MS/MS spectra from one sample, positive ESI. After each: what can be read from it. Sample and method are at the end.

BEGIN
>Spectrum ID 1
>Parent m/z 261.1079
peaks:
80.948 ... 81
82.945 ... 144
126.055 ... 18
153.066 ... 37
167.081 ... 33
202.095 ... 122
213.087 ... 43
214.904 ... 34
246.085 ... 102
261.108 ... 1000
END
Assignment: Ion C10H17N2O6+, likely [M+H]+ of C10H16N2O6; structure open. Likely class: Carboxylic acids and derivatives. Retention 48 s.
Structure candidates for C10H16N2O6 [M+H]+, most likely first: COC1=C(N)CC(O)(CO)C(O)C1=NCC(=O)O (in silico) 0.09; COC1=C(N)C(O)C(O)(CO)CC1=NCC(=O)O (in silico) 0.04; other 0.87
Fragment ions: 126.055 C6H8NO2+; 153.066 C7H9N2O2+; 167.081 C8H11N2O2+ (loss of C2H6O4); 213.087 C9H13N2O4+ (loss of CH4O2); 246.085 C9H14N2O6+•; 261.108 C10H17N2O6+ (precursor)

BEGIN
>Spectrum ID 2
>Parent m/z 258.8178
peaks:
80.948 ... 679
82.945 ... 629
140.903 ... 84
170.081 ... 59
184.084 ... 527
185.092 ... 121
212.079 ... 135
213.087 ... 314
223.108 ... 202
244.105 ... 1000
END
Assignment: Reads as inorganic or metal-containing ion. This scan alone may not settle the call. Retention 53 s.

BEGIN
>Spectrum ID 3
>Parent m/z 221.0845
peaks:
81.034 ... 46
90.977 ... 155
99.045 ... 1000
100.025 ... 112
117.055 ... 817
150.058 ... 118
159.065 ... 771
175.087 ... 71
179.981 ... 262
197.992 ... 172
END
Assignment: Best ion formula, uncertain: C9H17O4S+. This spectrum alone may not be enough to confirm it. Retention 55 s.
Fragment ions: 81.034 C5H5O+; 99.045 C5H7O2+; 117.055 C5H9O3+; 159.065 C7H11O4+ (loss of C2H6S)

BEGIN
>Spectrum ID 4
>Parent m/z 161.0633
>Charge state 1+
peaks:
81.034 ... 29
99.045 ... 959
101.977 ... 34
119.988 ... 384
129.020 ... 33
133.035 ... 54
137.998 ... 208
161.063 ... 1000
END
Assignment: Best ion formula, uncertain: C7H13O2S+. Another ion of the same compound would help confirm this. Retention 56 s.
Fragment ions: 99.045 C5H7O2+ (loss of C2H6S); 161.063 C7H13O2S+ (precursor)

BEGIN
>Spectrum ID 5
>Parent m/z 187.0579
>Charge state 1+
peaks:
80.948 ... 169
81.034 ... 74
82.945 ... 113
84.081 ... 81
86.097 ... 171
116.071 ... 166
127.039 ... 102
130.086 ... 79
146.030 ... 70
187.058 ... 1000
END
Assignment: Not annotated. Retention 57 s.

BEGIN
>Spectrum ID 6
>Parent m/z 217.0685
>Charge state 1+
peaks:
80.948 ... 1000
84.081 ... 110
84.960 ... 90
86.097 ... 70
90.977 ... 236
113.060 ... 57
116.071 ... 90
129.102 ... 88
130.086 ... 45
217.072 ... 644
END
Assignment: No annotation. Retention 58 s.

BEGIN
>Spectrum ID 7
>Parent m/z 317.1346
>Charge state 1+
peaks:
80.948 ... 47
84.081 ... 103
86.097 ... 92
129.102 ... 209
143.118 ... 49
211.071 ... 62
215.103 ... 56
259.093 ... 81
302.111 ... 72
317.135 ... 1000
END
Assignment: Ion C13H21N2O7+, likely [M+H]+ of C13H20N2O7; structure open. Likely class: Carboxylic acids and derivatives. Retention 58 s.
Fragment ions: 84.081 C5H10N+; 86.097 C5H12N+; 129.102 C6H13N2O+; 143.118 C7H15N2O+; 211.071 C9H11N2O4+; 215.103 C9H15N2O4+; 259.093 C10H15N2O6+ (loss of C3H6O); 302.111 C12H18N2O7+•; 317.135 C13H21N2O7+ (precursor)

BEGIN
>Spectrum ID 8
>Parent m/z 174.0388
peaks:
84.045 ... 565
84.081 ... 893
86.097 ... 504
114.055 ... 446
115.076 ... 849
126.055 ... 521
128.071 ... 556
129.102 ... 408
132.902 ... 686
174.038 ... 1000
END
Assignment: Best ion formula, uncertain: C5H5N5NaO+. Another ion of the same compound would help confirm this. Retention 59 s.

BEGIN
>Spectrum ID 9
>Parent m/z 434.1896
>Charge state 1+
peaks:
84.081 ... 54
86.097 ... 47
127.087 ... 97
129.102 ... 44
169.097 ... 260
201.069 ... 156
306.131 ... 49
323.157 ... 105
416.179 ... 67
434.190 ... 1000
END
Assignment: Ion C17H32N5O4S2+, likely [M+H]+ of C17H31N5O4S2; structure open. Likely class: Carboxylic acids and derivatives. Retention 62 s.
Fragment ions: 84.081 C5H10N+; 86.097 C5H12N+; 127.087 C6H11N2O+; 129.102 C6H13N2O+; 169.097 C8H13N2O2+; 306.131 C12H24N3O2S2+; 323.157 C12H27N4O2S2+; 416.179 C17H30N5O3S2+ (loss of H2O); 434.190 C17H32N5O4S2+ (precursor)

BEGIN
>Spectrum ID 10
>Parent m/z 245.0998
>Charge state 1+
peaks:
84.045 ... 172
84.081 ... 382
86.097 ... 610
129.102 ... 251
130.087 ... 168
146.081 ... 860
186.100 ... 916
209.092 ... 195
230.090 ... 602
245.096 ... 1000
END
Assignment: By mass alone: 129.102 C6H13N2O+, 86.097 C5H12N+, 84.081 C5H10N+, 84.045 C4H6NO+. Possible markers: 86.097 (leucine or isoleucine immonium), 84.081 (lysine or pipecolate immonium), 84.045 (glutamate or glutamine fragment). Retention 63 s.

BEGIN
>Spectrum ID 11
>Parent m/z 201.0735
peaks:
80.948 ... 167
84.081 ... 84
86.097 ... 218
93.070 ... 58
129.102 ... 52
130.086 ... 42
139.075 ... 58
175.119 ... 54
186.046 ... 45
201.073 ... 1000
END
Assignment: No confident match or formula. Retention 63 s.

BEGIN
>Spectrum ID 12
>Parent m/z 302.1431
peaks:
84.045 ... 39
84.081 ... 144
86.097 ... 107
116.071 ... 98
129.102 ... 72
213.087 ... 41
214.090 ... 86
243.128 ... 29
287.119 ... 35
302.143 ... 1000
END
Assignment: Ion C13H21N2O6+, likely [M+H]+ of C13H20N2O6; structure open. What was isolated is the M+1 isotope of that ion. Retention 63 s.

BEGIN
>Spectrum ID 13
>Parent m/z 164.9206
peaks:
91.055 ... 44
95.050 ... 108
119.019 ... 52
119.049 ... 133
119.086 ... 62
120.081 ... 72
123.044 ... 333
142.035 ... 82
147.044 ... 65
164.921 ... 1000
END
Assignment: Unassigned. Retention 63 s.

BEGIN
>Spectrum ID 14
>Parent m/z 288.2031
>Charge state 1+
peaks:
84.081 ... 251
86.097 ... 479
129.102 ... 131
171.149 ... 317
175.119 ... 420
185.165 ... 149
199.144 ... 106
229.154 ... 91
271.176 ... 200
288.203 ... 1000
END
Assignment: [M+H]+ of C12H25N5O3; probably isoleucylarginine, CCC(C)C(N)C(=O)NC(CCCN=C(N)N)C(=O)O or a near isomer. Likely class: Carboxylic acids and derivatives. Retention 66 s.
Structure candidates for C12H25N5O3 [M+H]+, most likely first: LR dipeptide, CC(C)CC(N)C(=O)NC(CCCN=C(N)N)C(=O)O 0.24; isoleucylarginine, CCC(C)C(N)C(=O)NC(CCCN=C(N)N)C(=O)O 0.13; other 0.63
Fragment ions: 84.081 C5H10N+; 86.097 C5H12N+; 129.102 C6H13N2O+; 171.149 C9H19N2O+; 175.119 C6H15N4O2+; 185.165 C10H21N2O+; 199.144 C10H19N2O2+ (loss of C2H7N3O); 229.154 C11H21N2O3+ (loss of CH5N3); 271.176 C12H23N4O3+ (loss of NH3); 288.203 C12H26N5O3+ (precursor)

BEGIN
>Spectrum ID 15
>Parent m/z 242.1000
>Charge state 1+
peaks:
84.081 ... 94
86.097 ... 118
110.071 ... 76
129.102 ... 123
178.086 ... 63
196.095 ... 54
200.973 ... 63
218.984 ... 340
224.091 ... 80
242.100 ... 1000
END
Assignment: Losses from the precursor: H2O to 224.091, CH2O2 to 196.095. By mass alone: 110.071 C5H8N3+, 86.097 C5H12N+, 84.081 C5H10N+. Possible markers: 110.071 (histidine immonium), 86.097 (leucine or isoleucine immonium), 84.081 (lysine or pipecolate immonium). Retention 67 s.

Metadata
Source given for the study: environmental samples
MS platform: Q Exactive
Run details: method: IODA acquisition, positive mode; material: seawater dissolved organic matter
Project: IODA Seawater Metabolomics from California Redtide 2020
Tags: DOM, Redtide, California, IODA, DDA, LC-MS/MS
